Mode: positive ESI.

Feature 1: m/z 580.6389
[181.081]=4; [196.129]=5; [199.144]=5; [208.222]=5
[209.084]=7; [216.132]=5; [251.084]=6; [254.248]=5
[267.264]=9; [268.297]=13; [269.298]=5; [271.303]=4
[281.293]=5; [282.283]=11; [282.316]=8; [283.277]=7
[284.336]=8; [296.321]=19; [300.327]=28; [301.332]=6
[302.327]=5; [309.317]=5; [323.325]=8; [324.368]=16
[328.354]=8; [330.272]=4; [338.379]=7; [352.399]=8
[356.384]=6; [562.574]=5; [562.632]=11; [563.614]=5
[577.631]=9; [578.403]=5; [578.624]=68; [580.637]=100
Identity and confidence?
Candidate ion formulas, none certain: C39H82NO+ (score 0.40, explains 37%). Mass differences fit H2O to 562.632. RT = 650 s

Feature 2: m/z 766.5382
[119.090]=7; [120.967]=17; [135.122]=6; [146.001]=15 "C4H5NO3P+"
[151.115]=9; [158.968]=6; [164.009]=100 "C2H8NNaO4P+"; [166.016]=10
[184.076]=49 "C12H10NO+"; [191.182]=7; [195.005]=8; [223.059]=8 "C9H12NaO5+"
[259.182]=6; [265.255]=16 "C18H33O+"; [268.999]=8; [288.177]=6 "C21H22N+"
[411.232]=8; [433.298]=6 "C26H41O5+"; [441.243]=7; [442.244]=8
[459.254]=7 "C23H40O7P+"; [575.493]=7; [603.531]=42; [604.546]=15
[623.493]=6; [624.518]=7; [625.517]=51 "C39H70NaO4+"; [626.515]=35
[627.524]=11; [643.516]=7; [720.462]=8; [723.015]=8
[723.486]=15 "C38H71NNaO8P+•"; [724.511]=17; [763.562]=9; [766.543]=22 "C41H78NNaO8P+ precursor"
What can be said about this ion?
Tentative composition C41H78NNaO8P+. Class: Glycerophospholipids. Confidence 0.68. RT = 670 s

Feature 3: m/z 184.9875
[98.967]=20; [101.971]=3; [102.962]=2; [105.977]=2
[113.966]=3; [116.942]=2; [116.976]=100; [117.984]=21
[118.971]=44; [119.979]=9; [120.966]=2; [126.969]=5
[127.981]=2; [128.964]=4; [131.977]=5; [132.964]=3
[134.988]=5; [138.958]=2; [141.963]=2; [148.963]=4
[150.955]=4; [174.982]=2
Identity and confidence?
Reads as inorganic or metal-containing ion. Confidence 0.80. RT = 743 s

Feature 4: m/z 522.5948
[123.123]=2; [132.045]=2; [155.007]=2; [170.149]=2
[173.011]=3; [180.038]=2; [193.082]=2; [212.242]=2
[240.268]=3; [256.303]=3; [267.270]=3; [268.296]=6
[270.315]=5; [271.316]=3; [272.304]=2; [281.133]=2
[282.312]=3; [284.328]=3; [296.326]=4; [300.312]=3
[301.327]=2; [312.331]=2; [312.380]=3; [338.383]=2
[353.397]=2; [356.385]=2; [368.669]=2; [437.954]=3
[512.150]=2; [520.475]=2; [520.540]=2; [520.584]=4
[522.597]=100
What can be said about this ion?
Tentative composition C36H76N+. RT = 694 s

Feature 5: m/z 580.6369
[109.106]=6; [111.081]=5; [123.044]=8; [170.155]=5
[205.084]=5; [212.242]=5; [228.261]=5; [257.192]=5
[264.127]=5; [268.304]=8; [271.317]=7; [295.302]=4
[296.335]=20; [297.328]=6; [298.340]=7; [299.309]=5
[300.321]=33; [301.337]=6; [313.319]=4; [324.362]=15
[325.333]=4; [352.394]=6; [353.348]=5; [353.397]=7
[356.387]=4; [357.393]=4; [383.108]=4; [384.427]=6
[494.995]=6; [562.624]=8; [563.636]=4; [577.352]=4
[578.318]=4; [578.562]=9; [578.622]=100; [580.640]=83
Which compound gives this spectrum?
Tentative composition C39H82NO+. A better scan would help confirm this. RT = 703 s

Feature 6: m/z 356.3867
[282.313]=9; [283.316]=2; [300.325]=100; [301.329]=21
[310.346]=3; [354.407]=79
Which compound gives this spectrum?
Tentative composition C23H50NO+. May be an in-source fragment. RT = 660 s

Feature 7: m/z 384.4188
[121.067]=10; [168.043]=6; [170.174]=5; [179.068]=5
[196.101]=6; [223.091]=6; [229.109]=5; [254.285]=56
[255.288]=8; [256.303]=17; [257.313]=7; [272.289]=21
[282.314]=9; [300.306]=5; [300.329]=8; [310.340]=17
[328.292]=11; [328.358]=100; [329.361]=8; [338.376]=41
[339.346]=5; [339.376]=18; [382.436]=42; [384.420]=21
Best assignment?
Tentative composition C25H54NO+. A better scan would help confirm this. RT = 722 s

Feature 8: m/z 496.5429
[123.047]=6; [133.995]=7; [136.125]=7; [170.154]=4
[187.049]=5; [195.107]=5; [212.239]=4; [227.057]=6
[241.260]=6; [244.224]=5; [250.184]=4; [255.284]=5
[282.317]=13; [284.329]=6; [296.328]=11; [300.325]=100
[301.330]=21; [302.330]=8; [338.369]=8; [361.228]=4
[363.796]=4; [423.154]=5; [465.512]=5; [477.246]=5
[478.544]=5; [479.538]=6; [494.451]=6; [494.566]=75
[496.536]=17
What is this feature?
Tentative composition C33H70NO+. A better scan would help confirm this. RT = 688 s

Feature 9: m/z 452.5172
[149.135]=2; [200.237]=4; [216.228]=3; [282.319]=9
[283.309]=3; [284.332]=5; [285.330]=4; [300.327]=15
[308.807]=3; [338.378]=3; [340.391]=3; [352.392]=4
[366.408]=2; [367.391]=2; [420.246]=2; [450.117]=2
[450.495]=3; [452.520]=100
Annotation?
Tentative composition C31H66N+. RT = 679 s

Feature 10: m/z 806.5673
[95.091]=3; [109.104]=3; [146.985]=100 "C4H4O4P+"; [147.987]=2
[164.994]=6; [184.073]=8; [185.085]=3; [207.997]=8
[216.920]=3; [226.949]=7; [263.235]=2; [265.250]=3
[465.246]=4; [467.247]=3; [601.520]=31; [602.518]=8
[603.520]=2; [622.494]=3; [623.499]=72; [624.499]=30
[625.510]=8; [746.491]=2; [747.497]=37 "C41H73NaO8P+ (loss of C3H9N)"; [748.502]=18
[749.503]=5; [806.568]=40 "C44H82NNaO8P+ precursor"
Identity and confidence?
Tentative composition C44H82NNaO8P+. Class: Glycerophospholipids. Confidence 0.74. RT = 734 s

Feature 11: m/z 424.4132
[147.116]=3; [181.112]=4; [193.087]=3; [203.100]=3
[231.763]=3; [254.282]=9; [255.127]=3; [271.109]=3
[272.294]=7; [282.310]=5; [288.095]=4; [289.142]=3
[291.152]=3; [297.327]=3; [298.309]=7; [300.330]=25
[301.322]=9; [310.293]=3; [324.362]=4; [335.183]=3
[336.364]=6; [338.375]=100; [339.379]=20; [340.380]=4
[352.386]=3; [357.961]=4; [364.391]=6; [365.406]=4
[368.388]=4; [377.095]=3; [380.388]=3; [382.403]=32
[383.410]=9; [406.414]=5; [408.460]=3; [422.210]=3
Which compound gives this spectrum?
Tentative composition C27H54NO2+. A better scan would help confirm this. Some main peaks are unassigned, so the spectrum may be mixed. RT = 655 s

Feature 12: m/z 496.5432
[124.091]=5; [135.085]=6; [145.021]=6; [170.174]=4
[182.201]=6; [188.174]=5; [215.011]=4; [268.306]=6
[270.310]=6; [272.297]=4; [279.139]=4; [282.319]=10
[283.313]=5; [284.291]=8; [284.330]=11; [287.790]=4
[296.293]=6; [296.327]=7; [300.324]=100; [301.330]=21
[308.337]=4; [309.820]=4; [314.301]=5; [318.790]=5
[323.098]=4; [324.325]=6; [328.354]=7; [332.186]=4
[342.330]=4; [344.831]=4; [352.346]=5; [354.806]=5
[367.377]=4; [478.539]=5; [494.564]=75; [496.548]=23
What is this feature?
Ion formula C33H70NO+; adduct and structure open. A better scan would help confirm this. RT = 721 s

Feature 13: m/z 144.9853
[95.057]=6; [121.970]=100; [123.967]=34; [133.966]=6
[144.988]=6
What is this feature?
Reads as inorganic or metal-containing ion. A better scan would help confirm this. Confidence 0.69. RT = 733 s

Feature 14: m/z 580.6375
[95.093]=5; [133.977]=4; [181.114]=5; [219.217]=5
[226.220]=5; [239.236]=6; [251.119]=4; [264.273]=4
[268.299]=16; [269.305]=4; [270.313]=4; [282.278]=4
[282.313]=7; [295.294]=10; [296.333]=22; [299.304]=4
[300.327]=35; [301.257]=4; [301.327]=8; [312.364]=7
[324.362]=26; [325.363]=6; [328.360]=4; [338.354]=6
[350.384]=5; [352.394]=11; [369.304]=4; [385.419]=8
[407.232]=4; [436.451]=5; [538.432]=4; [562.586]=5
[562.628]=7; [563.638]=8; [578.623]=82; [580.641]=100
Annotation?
Tentative composition C39H82NO+. RT = 670 s

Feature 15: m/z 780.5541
[146.985]=22 "C4H4O4P+"; [184.076]=100 "C12H10NO+"; [185.075]=6; [206.020]=5 "C4H10NNaO5P+"
[219.219]=5; [237.218]=6 "C14H30NaO+"; [481.266]=5; [575.499]=9
[597.483]=18; [598.502]=12; [721.468]=15; [722.492]=10
[739.068]=5
Annotation?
Tentative composition C42H80NNaO8P+. Class: Glycerophospholipids. Confidence 0.62. RT = 718 s

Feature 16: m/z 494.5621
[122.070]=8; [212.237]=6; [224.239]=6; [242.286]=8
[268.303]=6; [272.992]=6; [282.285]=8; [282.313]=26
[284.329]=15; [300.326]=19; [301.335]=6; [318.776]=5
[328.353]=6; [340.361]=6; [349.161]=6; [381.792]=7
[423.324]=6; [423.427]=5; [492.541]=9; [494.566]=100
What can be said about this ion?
Tentative composition C34H72N+. A better scan would help confirm this. RT = 654 s

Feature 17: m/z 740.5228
[95.091]=6; [107.087]=2; [109.107]=4; [120.970]=3
[121.105]=3; [123.118]=3; [135.121]=4; [151.149]=2
[153.127]=2; [164.012]=15 "C4H7NO4P+"; [175.150]=2; [184.074]=3
[247.242]=4; [263.232]=7; [265.253]=17 "C18H33O+"; [308.292]=9
[339.286]=7; [577.521]=7 "C37H69O4+"; [578.525]=3; [599.502]=29
[600.504]=15 "C38H66NO4+"; [601.513]=9; [602.520]=3; [603.533]=100
[604.535]=3; [740.523]=4 "C41H75NO8P+ precursor"
Best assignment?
C41H75NO8P+; most likely C41H74NO8P as [M+H]+. No structure assigned. Class: Glycerophospholipids. A better scan would help confirm this. Confidence 0.75. RT = 729 s

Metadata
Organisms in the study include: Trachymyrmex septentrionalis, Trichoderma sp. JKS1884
Acquired on: maXis
Extract: dichloromethane:methanol 2:1
Treatment: untreated (dry)
Material: ants
Time: day 4
Data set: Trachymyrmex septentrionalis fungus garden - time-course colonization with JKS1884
Keywords: Fungal garden, Ants, Trachymyrmex septentrionalis, Fungus-growing ants, Trichoderma sp.
